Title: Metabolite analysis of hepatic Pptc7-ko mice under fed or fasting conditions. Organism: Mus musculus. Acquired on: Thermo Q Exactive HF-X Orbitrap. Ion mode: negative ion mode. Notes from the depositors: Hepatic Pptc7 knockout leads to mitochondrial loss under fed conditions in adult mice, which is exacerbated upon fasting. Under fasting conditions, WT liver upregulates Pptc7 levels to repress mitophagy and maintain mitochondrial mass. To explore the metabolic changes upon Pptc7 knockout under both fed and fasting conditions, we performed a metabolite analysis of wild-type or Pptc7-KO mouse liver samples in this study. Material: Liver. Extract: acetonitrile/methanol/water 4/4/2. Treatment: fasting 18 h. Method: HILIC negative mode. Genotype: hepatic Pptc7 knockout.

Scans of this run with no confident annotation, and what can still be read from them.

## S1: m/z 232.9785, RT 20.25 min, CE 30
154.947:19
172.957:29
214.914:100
Reads as inorganic or metal-containing ion. The spectrum may be mixed.

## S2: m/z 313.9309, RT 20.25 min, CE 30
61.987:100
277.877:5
Reads as inorganic or metal-containing ion.

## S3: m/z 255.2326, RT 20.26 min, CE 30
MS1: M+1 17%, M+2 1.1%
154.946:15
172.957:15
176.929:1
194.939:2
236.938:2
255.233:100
Ion formula probably C16H31O2-.

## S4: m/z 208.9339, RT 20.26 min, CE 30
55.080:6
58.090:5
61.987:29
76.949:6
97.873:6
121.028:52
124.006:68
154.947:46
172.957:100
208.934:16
Reads as metal adduct ion.

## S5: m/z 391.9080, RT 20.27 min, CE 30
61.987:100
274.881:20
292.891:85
Reads as inorganic or metal-containing ion.

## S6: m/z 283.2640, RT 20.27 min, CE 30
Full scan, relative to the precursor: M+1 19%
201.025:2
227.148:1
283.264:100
Composition C18H35O2-; not identified further. This scan alone may not settle the call.

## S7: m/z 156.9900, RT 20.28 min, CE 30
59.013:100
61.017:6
Losses from the precursor: H3PO4 to 59.013. Formula: undetermined. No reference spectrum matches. The spectrum may be mixed.

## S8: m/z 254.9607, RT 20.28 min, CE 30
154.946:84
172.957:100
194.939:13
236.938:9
Reads as inorganic or metal-containing ion. The spectrum may be mixed.

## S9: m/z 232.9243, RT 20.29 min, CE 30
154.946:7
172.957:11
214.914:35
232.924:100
Reads as inorganic or metal-containing ion.

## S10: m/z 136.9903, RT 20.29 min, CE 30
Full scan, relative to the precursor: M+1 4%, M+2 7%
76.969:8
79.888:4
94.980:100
Reads as inorganic or metal-containing ion. This scan alone may not settle the call.

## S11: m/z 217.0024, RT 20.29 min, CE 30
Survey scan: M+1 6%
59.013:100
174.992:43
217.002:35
Losses from the precursor: C2H2O to 174.992. Ranked ion formulas (unconfirmed): C4H11O6P2- (80% of fragment height). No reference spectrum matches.

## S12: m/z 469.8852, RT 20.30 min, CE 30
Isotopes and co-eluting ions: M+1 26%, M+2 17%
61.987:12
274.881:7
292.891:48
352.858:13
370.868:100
Reads as inorganic or metal-containing ion.

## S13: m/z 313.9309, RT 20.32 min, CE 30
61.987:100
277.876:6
Reads as inorganic or metal-containing ion.

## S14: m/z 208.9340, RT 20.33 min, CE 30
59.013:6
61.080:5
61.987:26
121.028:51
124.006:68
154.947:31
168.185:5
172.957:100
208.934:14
Reads as metal adduct ion.

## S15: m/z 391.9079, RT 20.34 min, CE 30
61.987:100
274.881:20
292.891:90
Reads as inorganic or metal-containing ion.

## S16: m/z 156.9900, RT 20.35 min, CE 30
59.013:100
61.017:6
Losses from the precursor: H3PO4 to 59.013. Formula: undetermined. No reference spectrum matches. The spectrum may be mixed.

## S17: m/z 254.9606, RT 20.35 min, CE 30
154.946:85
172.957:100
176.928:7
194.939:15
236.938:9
Reads as inorganic or metal-containing ion. The spectrum may be mixed.

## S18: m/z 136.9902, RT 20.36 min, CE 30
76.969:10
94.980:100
Reads as inorganic or metal-containing ion. This scan alone may not settle the call.

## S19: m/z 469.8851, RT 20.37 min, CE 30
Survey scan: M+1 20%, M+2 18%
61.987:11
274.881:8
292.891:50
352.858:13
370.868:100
Reads as inorganic or metal-containing ion.

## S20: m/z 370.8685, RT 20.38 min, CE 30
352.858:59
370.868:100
Reads as inorganic or metal-containing ion.

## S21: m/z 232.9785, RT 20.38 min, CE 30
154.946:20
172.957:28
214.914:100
Reads as inorganic or metal-containing ion. The spectrum may be mixed.

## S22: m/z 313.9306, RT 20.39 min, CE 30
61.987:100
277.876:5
Reads as inorganic or metal-containing ion.

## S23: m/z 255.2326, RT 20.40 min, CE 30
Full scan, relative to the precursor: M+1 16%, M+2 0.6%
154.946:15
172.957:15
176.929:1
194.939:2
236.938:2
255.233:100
Ion formula probably C16H31O2-.

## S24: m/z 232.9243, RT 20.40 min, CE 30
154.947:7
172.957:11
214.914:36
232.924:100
Reads as inorganic or metal-containing ion.

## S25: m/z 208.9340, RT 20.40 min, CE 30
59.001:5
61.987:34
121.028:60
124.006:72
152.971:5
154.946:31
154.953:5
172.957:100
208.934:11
Reads as metal adduct ion.

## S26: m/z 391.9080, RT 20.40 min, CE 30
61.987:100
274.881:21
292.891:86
Reads as inorganic or metal-containing ion.

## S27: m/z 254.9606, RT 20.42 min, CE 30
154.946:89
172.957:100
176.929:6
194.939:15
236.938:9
Reads as inorganic or metal-containing ion. The spectrum may be mixed.

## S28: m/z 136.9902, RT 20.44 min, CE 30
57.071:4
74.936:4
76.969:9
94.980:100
Reads as inorganic or metal-containing ion.

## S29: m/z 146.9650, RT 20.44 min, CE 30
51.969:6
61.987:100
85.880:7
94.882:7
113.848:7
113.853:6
Reads as inorganic or metal-containing ion.

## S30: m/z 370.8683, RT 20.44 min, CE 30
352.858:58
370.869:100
Reads as inorganic or metal-containing ion.

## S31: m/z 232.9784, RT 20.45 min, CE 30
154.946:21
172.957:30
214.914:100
Reads as inorganic or metal-containing ion. The spectrum may be mixed.

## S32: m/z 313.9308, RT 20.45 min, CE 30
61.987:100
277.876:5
Reads as inorganic or metal-containing ion.

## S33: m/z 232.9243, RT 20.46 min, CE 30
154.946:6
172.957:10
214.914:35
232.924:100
Reads as inorganic or metal-containing ion.

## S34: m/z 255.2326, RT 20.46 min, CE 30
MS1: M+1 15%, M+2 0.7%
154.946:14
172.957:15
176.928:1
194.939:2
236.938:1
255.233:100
Ion formula probably C16H31O2-.
